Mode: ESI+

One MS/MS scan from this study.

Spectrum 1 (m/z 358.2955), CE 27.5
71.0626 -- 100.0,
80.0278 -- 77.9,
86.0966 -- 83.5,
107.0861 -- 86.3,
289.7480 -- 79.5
Tentative composition C20H40NO4+. Some main peaks are unassigned, so the spectrum may be mixed.
